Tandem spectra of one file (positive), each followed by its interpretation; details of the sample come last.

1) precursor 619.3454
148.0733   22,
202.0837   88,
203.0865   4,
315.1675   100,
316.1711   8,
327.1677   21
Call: [M+Na]+ of C33H48N4O6, probably Stercobilinogen, CCC1C(=O)NC(Cc2[nH]c(Cc3[nH]c(CC4NC(=O)C(C)C4CC)c(C)c3CCC(=O)O)c(CCC(=O)O)c2C)C1C. RT = 5.2 min.
Peak assignments: 202.0837 C10H13NNaO2+; 148.0733 C7H11NNaO+
Ranked candidates for C33H48N4O6 [M+Na]+: 0.77 Stercobilinogen, CCC1C(=O)NC(Cc2[nH]c(Cc3[nH]c(CC4NC(=O)C(C)C4CC)c(C)c3CCC(=O)O)c(CCC(=O)O)c2C)C1C; 0.23 other

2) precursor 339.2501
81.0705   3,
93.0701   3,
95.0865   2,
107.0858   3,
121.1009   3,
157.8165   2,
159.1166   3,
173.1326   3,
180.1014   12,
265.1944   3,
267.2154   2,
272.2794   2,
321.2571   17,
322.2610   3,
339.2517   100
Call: Tentative composition C18H36NaO4+. The call may need more than this one scan. RT = 5.2 min

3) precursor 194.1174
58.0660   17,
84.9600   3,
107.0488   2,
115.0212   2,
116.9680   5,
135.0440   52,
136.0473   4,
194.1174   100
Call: [M]+ of C11H16NO2; best candidate, uncertain: (4-carboxyphenyl)methyl-trimethylazanium, C[N+](C)(C)Cc1ccc(C(=O)O)cc1. RT = 5.2 min.
Peak assignments: 194.1174 C11H16NO2+ (precursor); 135.0440 C8H7O2+ (C3H9N lost); 107.0488 C7H7O+ (C4H9NO lost); 58.0660 C3H8N+
Ranked candidates for C11H16NO2 [M]+: 0.56 (4-carboxyphenyl)methyl-trimethylazanium, C[N+](C)(C)Cc1ccc(C(=O)O)cc1; 0.06 (3-carboxyphenyl)methyl-trimethylazanium, C[N+](C)(C)Cc1cccc(C(=O)O)c1; 0.38 other

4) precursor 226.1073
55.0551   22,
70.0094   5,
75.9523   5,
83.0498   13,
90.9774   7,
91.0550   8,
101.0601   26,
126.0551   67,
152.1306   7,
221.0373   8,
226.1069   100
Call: Tentative composition C11H16NO4+. RT = 5.2 min.
Peak assignments: 226.1069 C11H16NO4+ (precursor); 126.0551 C6H8NO2+; 101.0601 C5H9O2+; 91.0550 C7H7+; 83.0498 C5H7O+; 55.0551 C4H7+
Ranked candidates for C11H15NO4 [M+H]+: 0.19 5-(3-hydroxy-2-methyl-4-oxo-1-pyridinyl)pentanoic acid, Cc1c(O)c(=O)ccn1CCCCC(=O)O; 0.81 other

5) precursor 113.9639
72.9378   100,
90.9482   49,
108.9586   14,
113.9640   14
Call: Likely iron adduct ion: FeC2H4NO+. RT = 5.2 min

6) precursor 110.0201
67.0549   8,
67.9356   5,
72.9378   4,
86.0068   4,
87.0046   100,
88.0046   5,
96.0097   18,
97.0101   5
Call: Likely magnesium adduct ion: MgC2H4N3O+. A better scan would help confirm this. RT = 5.3 min

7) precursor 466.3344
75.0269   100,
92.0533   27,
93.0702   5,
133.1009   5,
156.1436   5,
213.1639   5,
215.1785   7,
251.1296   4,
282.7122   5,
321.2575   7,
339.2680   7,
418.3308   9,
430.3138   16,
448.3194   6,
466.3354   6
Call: [M+H]+ of C27H47NO3S; a weak lead is CSCCNC(=O)CCC(C)C1CCC2C3CCC4CC(O)CCC4(C)C3CC(O)C12C or something close to it. Likely class: Steroids and steroid derivatives. RT = 5.3 min.
Peak assignments: 466.3354 C27H48NO3S+ (precursor); 430.3138 C27H44NOS+ (2 H2O lost); 418.3308 C26H44NO3+ (CH4S lost); 339.2680 C24H35O+; 321.2575 C24H33+; 213.1639 C16H21+; 133.1009 C10H13+; 93.0702 C7H9+; 92.0533 C3H10NS+; 75.0269 C3H7S+
Ranked candidates for C27H47NO3S [M+H]+: 0.31 CSCCNC(=O)CCC(C)C1CCC2C3CCC4CC(O)CCC4(C)C3CC(O)C12C; 0.19 CSCCNC(=O)CCC(C)C1CCC2C3C(O)CC4CC(O)CCC4(C)C3CCC12C; 0.50 other

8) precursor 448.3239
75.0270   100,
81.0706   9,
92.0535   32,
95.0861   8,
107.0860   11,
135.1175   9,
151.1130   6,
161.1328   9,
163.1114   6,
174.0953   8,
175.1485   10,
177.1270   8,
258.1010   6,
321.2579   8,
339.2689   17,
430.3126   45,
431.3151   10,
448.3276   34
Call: Tentative composition C27H46NO2S+. RT = 5.3 min.
Peak assignments: 448.3276 C27H46NO2S+ (precursor); 430.3126 C27H44NOS+ (H2O lost); 339.2689 C24H35O+; 321.2579 C24H33+; 177.1270 C12H17O+; 175.1485 C13H19+; 174.0953 C8H16NOS+; 163.1114 C11H15O+; 161.1328 C12H17+; 135.1175 C10H15+; 107.0860 C8H11+; 95.0861 C7H11+; 92.0535 C3H10NS+; 81.0706 C6H9+; 75.0270 C3H7S+
Ranked candidates for C27H47NO3S [M+H-H2O]+: 0.41 CSCCNC(=O)CCC(C)C1CCC2C3C(O)CC4CC(O)CCC4(C)C3CCC12C; 0.05 CSCCNC(=O)CCC(C)C1CCC2C3CCC4CC(O)CCC4(C)C3CC(O)C12C; 0.54 other

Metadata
Organism: Rattus norvegicus
Mass spectrometer: Q Exactive
Study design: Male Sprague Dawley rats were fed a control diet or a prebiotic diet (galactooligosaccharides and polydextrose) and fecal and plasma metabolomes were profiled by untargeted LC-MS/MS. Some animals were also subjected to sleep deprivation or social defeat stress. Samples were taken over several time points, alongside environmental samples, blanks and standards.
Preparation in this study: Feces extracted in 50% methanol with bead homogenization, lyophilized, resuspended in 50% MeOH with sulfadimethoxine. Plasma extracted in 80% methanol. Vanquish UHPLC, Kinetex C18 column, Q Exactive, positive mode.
This injection: time: time point 1; extract: methanol-water methanol-water (1:1); strain: Sprague Dawley; latitude and longitude as deposited: 42.06 N, 87.67 W; material: feces; method: C18 reverse phase, positive mode, Q Exactive; treatment: control diet
Data set: ONR Primary - Stool and Plasma
Repository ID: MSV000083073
